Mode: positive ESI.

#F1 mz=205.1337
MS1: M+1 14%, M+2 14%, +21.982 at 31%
>10%: m/z 58.066 [C3H8N+] 205.134 [C12H17N2O+ precursor]
<10%: m/z 93.070 107.086 108.081 121.101 145.065 145.101 146.060 [C9H8NO+ (C3H9N lost)] 159.116 163.112 [C11H15O+ (CH2N2 lost)] 177.957 188.071 191.972
-> C12H17N2O+; most likely C12H16N2O as [M+H]+. No structure assigned. Retention 6.0 min. Collision energy 40.
Structure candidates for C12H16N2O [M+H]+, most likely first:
N-Methylcytisine, CN1CC2CC(C1)c1cccc(=O)n1C2: 0.16
other: 0.84

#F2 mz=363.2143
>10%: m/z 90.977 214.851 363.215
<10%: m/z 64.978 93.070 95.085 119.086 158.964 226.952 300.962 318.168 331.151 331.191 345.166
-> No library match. No confident formula. By mass alone: 119.086 C9H11+, 95.085 C7H11+, 93.070 C7H9+. The spectrum may be mixed. Retention 6.0 min. Collision energy 40.

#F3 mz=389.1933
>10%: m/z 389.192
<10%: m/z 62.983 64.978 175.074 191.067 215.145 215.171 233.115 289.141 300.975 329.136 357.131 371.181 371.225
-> Best ion formula, uncertain: C20H30NaO6+. A better scan would help confirm this. The spectrum may be mixed. Retention 6.0 min. Collision energy 40.

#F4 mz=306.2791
>10%: m/z 55.055 [C4H7+] 69.071 [C5H9+] 81.071 [C6H9+] 95.050 [C6H7O+] 95.086 [C7H11+] 109.065 [C7H9O+] 306.281 [C20H36NO+ precursor]
<10%: m/z 67.055 [C5H7+] 83.086 [C6H11+] 93.070 [C7H9+] 98.061 [C5H8NO+] 107.086 [C8H11+] 109.102 [C8H13+] 111.081 [C7H11O+]
-> Best ion formula, uncertain: C20H36NO+. The spectrum may be mixed. Retention 6.0 min. Collision energy 40.

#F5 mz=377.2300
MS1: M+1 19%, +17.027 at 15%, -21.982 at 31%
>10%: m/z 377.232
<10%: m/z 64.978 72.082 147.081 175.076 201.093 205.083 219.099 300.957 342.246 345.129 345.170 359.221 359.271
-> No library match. No confident formula. Losses from the precursor: H2O to 359.221. By mass alone: 72.082 C4H10N+. Retention 6.0 min. Collision energy 40.

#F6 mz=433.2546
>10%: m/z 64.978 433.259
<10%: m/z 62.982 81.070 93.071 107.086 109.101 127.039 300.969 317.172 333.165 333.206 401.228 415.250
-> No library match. No confident formula. By mass alone: 109.101 C8H13+, 107.086 C8H11+, 93.071 C7H9+, 81.070 C6H9+. The spectrum may be mixed. Retention 6.0 min. Collision energy 40.

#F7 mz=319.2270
>10%: m/z 81.071 [C6H9+] 95.050 [C6H7O+] 95.086 [C7H11+] 107.086 [C8H11+] 109.065 [C7H9O+] 109.101 [C8H13+] 119.085 [C9H11+] 123.117 [C9H15+] 200.092 217.877 260.113 301.217 [C20H29O2+ (H2O lost)] 302.248 319.227 [C20H31O3+ precursor]
-> Ion formula C20H31O3+; adduct and structure open. The spectrum may be mixed. Retention 6.0 min. Collision energy 40.

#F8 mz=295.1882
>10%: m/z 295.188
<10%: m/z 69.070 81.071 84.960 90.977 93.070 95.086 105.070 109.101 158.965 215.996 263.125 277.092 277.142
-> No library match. No confident formula. By mass alone: 109.101 C8H13+, 95.086 C7H11+, 93.070 C7H9+, 81.071 C6H9+, 69.070 C5H9+. The spectrum may be mixed. Retention 6.0 min. Collision energy 40.

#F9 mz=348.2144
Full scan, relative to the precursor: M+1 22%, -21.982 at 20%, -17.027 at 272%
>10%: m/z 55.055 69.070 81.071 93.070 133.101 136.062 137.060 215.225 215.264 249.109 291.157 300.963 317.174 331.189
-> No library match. No confident formula. Losses from the precursor: NH3 to 331.189, CH5N to 317.174. By mass alone: 136.062 C5H6N5+, 133.101 C10H13+, 93.070 C7H9+, 81.071 C6H9+, 69.070 C5H9+, 55.055 C4H7+. Retention 6.0 min. Collision energy 40.

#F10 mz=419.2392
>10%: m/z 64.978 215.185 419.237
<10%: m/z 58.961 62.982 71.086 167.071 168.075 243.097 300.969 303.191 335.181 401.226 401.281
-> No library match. No confident formula. By mass alone: 71.086 C5H11+. The spectrum may be mixed. Retention 6.0 min. Collision energy 40.

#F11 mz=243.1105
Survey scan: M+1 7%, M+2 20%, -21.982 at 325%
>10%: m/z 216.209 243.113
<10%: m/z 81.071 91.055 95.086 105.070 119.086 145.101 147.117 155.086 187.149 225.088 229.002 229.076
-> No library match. No confident formula. By mass alone: 147.117 C11H15+, 119.086 C9H11+, 105.070 C8H9+, 95.086 C7H11+, 91.055 C7H7+, 81.071 C6H9+. Retention 6.0 min. Collision energy 40.

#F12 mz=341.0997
>10%: m/z 341.099 [C17H18NaO6+ precursor]
<10%: m/z 57.070 [C4H9+] 64.978 69.071 [C5H9+] 81.071 [C6H9+] 93.070 [C7H9+] 95.049 [C6H7O+] 95.086 [C7H11+] 109.065 [C7H9O+] 109.101 [C8H13+] 111.080 [C7H11O+] 142.938 300.970 323.258
-> C17H18NaO6+; most likely C17H18O6 as [M+Na]+. No structure assigned. The spectrum may be mixed. Retention 6.0 min. Collision energy 40.

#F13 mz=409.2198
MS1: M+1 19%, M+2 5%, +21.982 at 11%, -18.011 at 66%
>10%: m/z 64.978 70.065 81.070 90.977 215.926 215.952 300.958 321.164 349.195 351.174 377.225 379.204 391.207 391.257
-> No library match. No confident formula. By mass alone: 81.070 C6H9+, 70.065 C4H8N+. Retention 6.0 min. Collision energy 40.

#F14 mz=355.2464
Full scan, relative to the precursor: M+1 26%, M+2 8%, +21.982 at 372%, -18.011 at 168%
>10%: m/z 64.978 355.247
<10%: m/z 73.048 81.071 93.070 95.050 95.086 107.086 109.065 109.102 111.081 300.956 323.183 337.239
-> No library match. No confident formula. By mass alone: 111.081 C7H11O+, 109.102 C8H13+, 109.065 C7H9O+, 107.086 C8H11+, 95.086 C7H11+, 95.050 C6H7O+, 93.070 C7H9+, 81.071 C6H9+. Retention 6.0 min. Collision energy 40.

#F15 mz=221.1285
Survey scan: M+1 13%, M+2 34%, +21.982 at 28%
>10%: m/z 58.066 [C3H8N+] 221.129 [C12H17N2O2+ precursor]
<10%: m/z 74.061 [C3H8NO+] 90.977 119.086 133.102 146.060 148.076 [C9H10NO+ (C3H7NO lost)] 160.076 [C10H10NO+ (C2H7NO lost)] 175.111
-> [M+H]+ of C12H16N2O2; best candidate, uncertain: O=c1cccc2n1CC1CC2CN(CO)C1. Retention 6.0 min. Collision energy 40.
Structure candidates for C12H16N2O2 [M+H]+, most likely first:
O=c1cccc2n1CC1CC2CN(CO)C1: 0.52
CN1CC2CC(C1)C(O)n1c2cccc1=O: 0.06
other: 0.42

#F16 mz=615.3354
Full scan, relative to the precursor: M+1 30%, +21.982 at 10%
>10%: m/z 245.063 [C8H14NaO7+] 289.053 [C9H14NaO9+] 597.326 [C29H50NaO11+ (H2O lost)] 615.339 [C29H52NaO12+ precursor]
<10%: m/z 177.055 203.054 [C6H12NaO6+] 271.043 [C9H12NaO8+] 300.976 349.272 [C20H38NaO3+] 367.282 [C20H40NaO4+] 529.338 553.341 571.344 579.321
-> C29H52NaO12+; most likely C29H52O12 as [M+Na]+. No structure assigned. Retention 6.0 min. Collision energy 40.

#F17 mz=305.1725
>10%: m/z 69.071 [C5H9+] 81.070 [C6H9+] 93.070 [C7H9+] 95.050 [C6H7O+] 95.086 [C7H11+] 107.086 [C8H11+] 109.065 [C7H9O+] 109.102 [C8H13+] 121.101 [C9H13+] 287.162 [C16H24NaO3+ (H2O lost)] 287.237 288.232 305.174 [C16H26NaO4+ precursor]
<10%: m/z 55.055 [C4H7+]
-> C16H26NaO4+; most likely C16H26O4 as [M+Na]+. No structure assigned. The spectrum may be mixed. Retention 6.0 min. Collision energy 40.

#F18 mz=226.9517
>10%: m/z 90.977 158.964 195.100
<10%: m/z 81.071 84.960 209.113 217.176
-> Probably not a sample metabolite as such: salt cluster ion, C3HO4F3Na3+. The spectrum may be mixed. Retention 6.0 min. Collision energy 40.

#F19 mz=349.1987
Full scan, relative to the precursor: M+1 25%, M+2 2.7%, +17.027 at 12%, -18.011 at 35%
>10%: m/z 349.198 [C18H30NaO5+ precursor]
<10%: m/z 81.070 [C6H9+] 93.070 [C7H9+] 95.086 [C7H11+] 219.893 233.115 [C12H18NaO3+] 291.156 317.173 [C17H26NaO4+ (CH4O lost)] 331.188 [C18H28NaO4+ (H2O lost)]
-> Best ion formula, uncertain: C18H30NaO5+. Retention 6.0 min. Collision energy 40.
Structure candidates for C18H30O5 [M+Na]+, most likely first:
2,3-Dinor-PGE1, CCCCCC(O)C=CC1C(O)CC(=O)C1CCCCC(=O)O: 0.13
other: 0.87

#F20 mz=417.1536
>10%: m/z 62.982 64.978 72.081 167.071 [C9H11O3+] 173.060 [C11H9O2+] 181.050 [C9H9O4+] 215.078 387.143 399.261 417.149
<10%: m/z 81.070 [C6H9+] 145.065 [C10H9O+] 191.070 [C11H11O3+] 399.209
-> Best ion formula, uncertain: C22H25O8+. A better scan would help confirm this. The spectrum may be mixed. Retention 6.0 min. Collision energy 40.

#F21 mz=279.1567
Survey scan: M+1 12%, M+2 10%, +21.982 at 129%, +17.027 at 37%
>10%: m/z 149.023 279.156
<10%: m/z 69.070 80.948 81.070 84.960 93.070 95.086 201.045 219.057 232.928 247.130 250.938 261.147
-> Best ion formula, uncertain: C14H24NaO4+. The call may need more than this one scan. Retention 6.1 min. Collision energy 40.

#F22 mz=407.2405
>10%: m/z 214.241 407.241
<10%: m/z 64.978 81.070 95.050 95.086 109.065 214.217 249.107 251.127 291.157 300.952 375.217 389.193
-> Best ion formula, uncertain: C21H36NaO6+. This ion alone may not settle the call. The spectrum may be mixed. Retention 6.0 min. Collision energy 40.

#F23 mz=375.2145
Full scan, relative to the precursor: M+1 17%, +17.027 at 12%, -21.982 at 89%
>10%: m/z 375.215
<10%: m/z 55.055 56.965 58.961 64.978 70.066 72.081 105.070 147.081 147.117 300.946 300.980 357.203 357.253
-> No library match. No confident formula. By mass alone: 147.117 C11H15+, 105.070 C8H9+, 72.081 C4H10N+, 70.066 C4H8N+, 55.055 C4H7+. Retention 6.0 min. Collision energy 40.

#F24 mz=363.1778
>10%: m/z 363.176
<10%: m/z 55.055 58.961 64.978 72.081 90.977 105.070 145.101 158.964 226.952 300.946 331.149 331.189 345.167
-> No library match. No confident formula. By mass alone: 105.070 C8H9+, 72.081 C4H10N+, 55.055 C4H7+. The spectrum may be mixed. Retention 6.0 min. Collision energy 40.

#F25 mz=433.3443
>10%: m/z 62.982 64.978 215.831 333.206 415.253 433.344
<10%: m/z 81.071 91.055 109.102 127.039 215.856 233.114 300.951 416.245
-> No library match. No confident formula. By mass alone: 127.039 C6H7O3+, 109.102 C8H13+, 91.055 C7H7+, 81.071 C6H9+. The spectrum may be mixed. Retention 6.0 min. Collision energy 40.

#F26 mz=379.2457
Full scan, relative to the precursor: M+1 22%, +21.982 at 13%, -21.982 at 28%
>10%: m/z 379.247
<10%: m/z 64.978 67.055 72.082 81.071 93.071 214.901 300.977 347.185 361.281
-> Best ion formula, uncertain: C20H36NaO5+. This ion alone may not settle the call. Retention 6.0 min. Collision energy 40.

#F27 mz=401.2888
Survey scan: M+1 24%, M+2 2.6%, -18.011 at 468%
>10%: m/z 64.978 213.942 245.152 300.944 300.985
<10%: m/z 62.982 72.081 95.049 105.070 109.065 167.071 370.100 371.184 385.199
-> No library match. No confident formula. By mass alone: 105.070 C8H9+, 95.049 C6H7O+, 72.081 C4H10N+. Retention 6.0 min. Collision energy 40.

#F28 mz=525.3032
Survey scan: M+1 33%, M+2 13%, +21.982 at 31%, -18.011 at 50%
>10%: m/z 363.251 [C20H36NaO4+] 525.304 [C26H46NaO9+ precursor]
<10%: m/z 64.978 81.071 [C6H9+] 129.139 147.044 [C9H7O2+] 185.043 [C6H10NaO5+] 214.234 214.261 300.957 345.240 [C20H34NaO3+] 463.305 [C25H44NaO6+ (CH2O3 lost)] 493.147 507.289
-> C26H46NaO9+; most likely C26H46O9 as [M+Na]+. No structure assigned. A better scan would help confirm this. Retention 6.0 min. Collision energy 40.

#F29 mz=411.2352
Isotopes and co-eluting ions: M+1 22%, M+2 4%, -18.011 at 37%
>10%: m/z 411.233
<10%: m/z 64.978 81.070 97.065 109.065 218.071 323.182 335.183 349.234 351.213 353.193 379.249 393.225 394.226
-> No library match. Candidate ion formulas, none certain: C17H35N2O9+ (75% of fragment height). Losses from the precursor: H2O to 393.225. By mass alone: 109.065 C7H9O+, 97.065 C6H9O+, 81.070 C6H9+. Retention 6.0 min. Collision energy 40.

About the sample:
Sample origin: Triticum aestivum
Acquired on: Thermo Q Exactive HF-X Orbitrap
Strain: Zhengmai 7698
Extract: 80% methanol
Material: grain
Method: positive polarity, C18
Sample: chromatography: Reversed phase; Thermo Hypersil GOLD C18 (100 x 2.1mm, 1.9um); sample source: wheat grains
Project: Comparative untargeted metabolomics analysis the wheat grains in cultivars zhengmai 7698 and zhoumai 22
